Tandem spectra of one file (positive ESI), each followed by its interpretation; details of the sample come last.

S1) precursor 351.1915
(85.0279,7) [C4H5O2+]
(116.0737,14)
(126.0883,11)
(135.0695,21)
(140.0695,7) [C7H10NO2+]
(147.0762,11) [C5H11N2O3+]
(174.0565,7)
(174.0915,11) [C11H12NO+]
(192.1013,100) [C11H14NO2+]
(193.1081,6) [C8H17O5+]
(197.1191,6)
(206.0995,7)
(230.9217,7)
(271.1259,6)
(310.1373,6)
(312.8929,7)
(327.0493,8)
(331.1906,7)
(333.3008,7)
(334.3097,7)
(349.1995,13)
(351.1904,29) [C18H27N2O5+ precursor]
Assignment: Ion C18H27N2O5+, likely [M+H]+ of C18H26N2O5; structure open. Observed at 133 s.

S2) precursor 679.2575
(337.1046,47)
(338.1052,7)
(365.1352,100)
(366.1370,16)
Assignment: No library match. Tentative formulas, best first: C31H44NaO15+ 0.09. Observed at 134 s.

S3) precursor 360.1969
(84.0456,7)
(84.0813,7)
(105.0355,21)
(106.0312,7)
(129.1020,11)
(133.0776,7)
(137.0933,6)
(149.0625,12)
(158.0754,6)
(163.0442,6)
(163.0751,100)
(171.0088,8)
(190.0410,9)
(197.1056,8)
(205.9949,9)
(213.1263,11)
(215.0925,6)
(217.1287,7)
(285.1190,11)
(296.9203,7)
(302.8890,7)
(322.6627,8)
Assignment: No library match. No formula scored well. Low-mass fragments fit 84.0813 C5H10N+, 84.0456 C4H6NO+. Observed at 148 s.

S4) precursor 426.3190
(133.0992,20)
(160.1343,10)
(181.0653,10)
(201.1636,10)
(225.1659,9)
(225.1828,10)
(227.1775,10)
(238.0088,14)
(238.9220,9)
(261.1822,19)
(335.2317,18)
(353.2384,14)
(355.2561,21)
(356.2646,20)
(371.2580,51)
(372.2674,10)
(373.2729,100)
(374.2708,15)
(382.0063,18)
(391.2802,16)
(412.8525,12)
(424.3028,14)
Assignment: Tentative composition C24H44NO5+. This scan alone may not settle the call. Some main peaks are unassigned, so the spectrum may be mixed. Observed at 270 s.

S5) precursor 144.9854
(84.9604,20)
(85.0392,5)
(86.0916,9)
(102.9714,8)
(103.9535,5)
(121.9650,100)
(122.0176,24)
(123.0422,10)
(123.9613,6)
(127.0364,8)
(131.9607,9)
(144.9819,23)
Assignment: Probably not a sample metabolite as such: chromium adduct ion, CrC2H7NO3+. Observed at 336 s.

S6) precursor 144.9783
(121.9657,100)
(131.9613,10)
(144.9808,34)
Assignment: Likely inorganic or metal-containing ion. Observed at 423 s.

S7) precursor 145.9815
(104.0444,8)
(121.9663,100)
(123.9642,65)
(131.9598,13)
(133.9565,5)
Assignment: Likely inorganic or metal-containing ion. Observed at 458 s.

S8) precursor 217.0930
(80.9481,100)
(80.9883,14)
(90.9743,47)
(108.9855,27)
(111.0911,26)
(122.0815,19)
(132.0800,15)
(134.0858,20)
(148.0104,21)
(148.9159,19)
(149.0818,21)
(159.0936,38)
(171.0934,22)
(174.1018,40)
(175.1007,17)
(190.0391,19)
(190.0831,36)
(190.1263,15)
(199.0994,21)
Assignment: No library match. No formula scored well. Neutral losses: HCN to 190.0831. Low-mass fragments fit 122.0815 C4H12NO3+. Observed at 553 s.

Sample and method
Source: Homo sapiens
MS platform: impact
Method: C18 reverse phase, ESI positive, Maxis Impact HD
Extract: ethanol-water (9:1)
Time: day 12
Material: feces
Clinical group: healthy
Study: Malawi Legume Study
Keywords: Stool, metabolomics
